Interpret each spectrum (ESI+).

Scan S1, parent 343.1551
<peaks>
105.014	7%
105.039	11%
106.025	7%
143.093	3%
163.075	100% (C10H11O2+)
164.078	18%
171.136	5%
217.084	5% (C13H13O3+)
233.055	4%
290.904	3%
293.104	5%
328.176	5%
334.209	3%
341.216	4%
341.255	7%
</peaks>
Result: Tentatively Di(propylene glycol) dibenzoate, CC(COCC(C)OC(=O)c1ccccc1)OC(=O)c1ccccc1 (C20H22O5, [M+H]+). This scan alone may not settle the call. It comes off at 4.3 min.
Ranked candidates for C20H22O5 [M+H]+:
  Di(propylene glycol) dibenzoate, CC(COCC(C)OC(=O)c1ccccc1)OC(=O)c1ccccc1, p=0.57
  2-(2-benzoyloxypropoxy)propyl benzoate, CC(COC(=O)c1ccccc1)OCC(C)OC(=O)c1ccccc1, p=0.10
  3-(3-benzoyloxypropoxy)propyl benzoate, O=C(OCCCOCCCOC(=O)c1ccccc1)c1ccccc1, p=0.09
  2-(1-benzoyloxypropan-2-yloxy)propyl benzoate, CC(COC(=O)c1ccccc1)OC(C)COC(=O)c1ccccc1, p=0.08
  something else, p=0.16

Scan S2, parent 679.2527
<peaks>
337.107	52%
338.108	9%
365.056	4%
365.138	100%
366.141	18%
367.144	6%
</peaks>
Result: Candidate ion formulas, none certain: C31H44NaO15+ (97% of fragment height). It comes off at 4.3 min.

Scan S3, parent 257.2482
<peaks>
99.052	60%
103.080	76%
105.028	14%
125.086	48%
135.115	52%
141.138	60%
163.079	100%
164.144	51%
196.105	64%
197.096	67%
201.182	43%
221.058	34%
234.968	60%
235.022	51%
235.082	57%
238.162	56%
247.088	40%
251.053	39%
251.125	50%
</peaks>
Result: No confident match or formula. It comes off at 4.5 min.

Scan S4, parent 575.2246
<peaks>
125.095	8%
233.080	17%
261.066	13%
261.110	19%
262.100	9%
321.127	13% (C22H18NaO+)
337.045	15%
337.101	54%
343.231	7%
365.051	11%
365.139	100%
365.347	4%
366.075	6%
366.130	15%
405.069	8%
405.148	5%
417.017	6%
417.148	15%
429.224	9%
435.075	10%
458.118	7%
507.696	8%
511.160	10%
516.109	7%
533.167	9%
537.245	16%
556.796	12%
559.039	9%
</peaks>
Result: Tentative composition C31H36NaO9+. This scan alone may not settle the call. It comes off at 4.7 min.

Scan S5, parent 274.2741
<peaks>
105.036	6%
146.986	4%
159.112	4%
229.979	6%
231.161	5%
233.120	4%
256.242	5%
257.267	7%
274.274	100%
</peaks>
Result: Composition C16H36NO2+; not identified further. This scan alone may not settle the call. It comes off at 4.7 min.

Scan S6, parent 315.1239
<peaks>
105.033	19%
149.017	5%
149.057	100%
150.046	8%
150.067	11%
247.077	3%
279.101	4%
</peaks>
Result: Tentative composition C18H19O5+. Some main peaks are unassigned, so the spectrum may be mixed. It comes off at 4.7 min.

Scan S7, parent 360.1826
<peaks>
105.032	17% (C7H5O+)
118.102	3%
163.076	100% (C10H11O2+)
164.068	5%
217.068	3%
221.108	5%
287.966	3%
339.221	5%
341.307	3%
343.113	4%
343.165	10%
</peaks>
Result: Tentative composition C20H26NO5+. This scan alone may not settle the call. It comes off at 4.8 min.

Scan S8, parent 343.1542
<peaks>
105.037	24%
163.075	100% (C10H11O2+)
164.084	12%
196.086	5%
201.107	5%
326.017	6%
331.227	5%
339.211	10%
341.057	5%
</peaks>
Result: [M+H]+ of C20H22O5; probably Di(propylene glycol) dibenzoate, CC(COCC(C)OC(=O)c1ccccc1)OC(=O)c1ccccc1 or a near isomer. This scan alone may not settle the call. It comes off at 4.9 min.
Ranked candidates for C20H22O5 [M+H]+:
  Di(propylene glycol) dibenzoate, CC(COCC(C)OC(=O)c1ccccc1)OC(=O)c1ccccc1, p=0.47
  3-(3-benzoyloxypropoxy)propyl benzoate, O=C(OCCCOCCCOC(=O)c1ccccc1)c1ccccc1, p=0.07
  2-(2-benzoyloxypropoxy)propyl benzoate, CC(COC(=O)c1ccccc1)OCC(C)OC(=O)c1ccccc1, p=0.06
  something else, p=0.40

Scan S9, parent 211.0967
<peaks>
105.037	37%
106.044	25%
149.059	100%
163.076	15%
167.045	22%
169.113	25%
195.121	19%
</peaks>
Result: Likely 2-(2-Hydroxyethoxy)ethyl benzoate, O=C(OCCOCCO)c1ccccc1 (C11H14O4, [M+H]+). It comes off at 4.9 min.

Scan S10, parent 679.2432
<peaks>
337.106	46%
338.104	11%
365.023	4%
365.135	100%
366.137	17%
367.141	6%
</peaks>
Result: Not annotated. It comes off at 4.9 min.

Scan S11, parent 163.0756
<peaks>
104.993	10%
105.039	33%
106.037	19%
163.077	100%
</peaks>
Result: Composition C10H11O2+; not identified further. This scan alone may not settle the call. It comes off at 4.9 min.

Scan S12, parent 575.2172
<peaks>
221.053	18%
233.079	18%
252.167	7%
261.084	32%
268.818	16%
289.148	14%
311.069	16%
326.991	13%
337.049	22%
337.106	75%
337.218	13% (C23H29O2+)
338.083	19%
338.121	22%
339.029	23%
339.112	11%
347.013	8%
365.101	27%
365.137	100%
366.123	57%
406.119	11%
434.080	6%
515.850	8%
522.545	5%
537.288	7%
538.015	14%
541.099	10%
</peaks>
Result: Tentative composition C31H36NaO9+. This scan alone may not settle the call. It comes off at 5.0 min.

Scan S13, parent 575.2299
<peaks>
137.075	9%
164.802	4%
195.873	4%
233.081	9%
255.032	8%
257.118	5% (C16H17O3+)
261.095	17%
265.080	13%
269.059	16%
337.070	27%
337.106	100%
337.725	4%
339.215	11%
350.087	10%
365.016	13%
365.082	20% (C15H18NaO9+)
365.124	59%
366.145	35%
370.229	3%
373.225	9%
404.206	10%
425.921	8%
458.105	5%
521.089	9%
538.917	8%
540.109	4%
</peaks>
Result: Tentative composition C31H36NaO9+. This scan alone may not settle the call. It comes off at 5.1 min.

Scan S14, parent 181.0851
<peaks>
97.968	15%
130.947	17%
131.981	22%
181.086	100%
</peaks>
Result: Tentative composition C10H13O3+. This ion alone may not settle the call. It comes off at 5.2 min.

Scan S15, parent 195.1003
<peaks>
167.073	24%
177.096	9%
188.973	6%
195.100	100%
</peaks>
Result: Tentative composition C11H15O3+. It comes off at 5.3 min.

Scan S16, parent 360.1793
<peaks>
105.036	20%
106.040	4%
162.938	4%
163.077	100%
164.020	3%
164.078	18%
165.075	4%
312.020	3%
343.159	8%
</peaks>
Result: Tentative composition C20H26NO5+. This scan alone may not settle the call. Some main peaks are unassigned, so the spectrum may be mixed. It comes off at 5.4 min.

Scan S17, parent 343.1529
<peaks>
106.039	18%
125.090	10%
163.017	10%
163.050	29%
163.077	100% (C10H11O2+)
164.067	15%
165.045	8%
166.106	4%
191.177	9%
227.168	10%
275.953	11%
277.025	6%
287.231	11%
313.204	13%
321.722	3%
</peaks>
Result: Tentatively Di(propylene glycol) dibenzoate, CC(COCC(C)OC(=O)c1ccccc1)OC(=O)c1ccccc1 or a related isomer (C20H22O5, [M+H]+). This scan alone may not settle the call. It comes off at 5.4 min.
Ranked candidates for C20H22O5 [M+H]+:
  Di(propylene glycol) dibenzoate, CC(COCC(C)OC(=O)c1ccccc1)OC(=O)c1ccccc1, p=0.35
  3-(3-benzoyloxypropoxy)propyl benzoate, O=C(OCCCOCCCOC(=O)c1ccccc1)c1ccccc1, p=0.05
  2-(2-benzoyloxypropoxy)propyl benzoate, CC(COC(=O)c1ccccc1)OCC(C)OC(=O)c1ccccc1, p=0.05
  something else, p=0.55

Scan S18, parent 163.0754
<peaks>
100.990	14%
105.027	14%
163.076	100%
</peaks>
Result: Composition C10H11O2+; not identified further. This scan alone may not settle the call. It comes off at 5.4 min.

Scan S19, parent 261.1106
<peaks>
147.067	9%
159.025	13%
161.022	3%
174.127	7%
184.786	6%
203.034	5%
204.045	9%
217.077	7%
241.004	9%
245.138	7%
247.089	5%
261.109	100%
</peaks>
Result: Tentative composition C13H18NaO4+. This ion alone may not settle the call. It comes off at 5.5 min.

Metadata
Mass spectrometer: maXis
Method: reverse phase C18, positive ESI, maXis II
Run type: blank
Project: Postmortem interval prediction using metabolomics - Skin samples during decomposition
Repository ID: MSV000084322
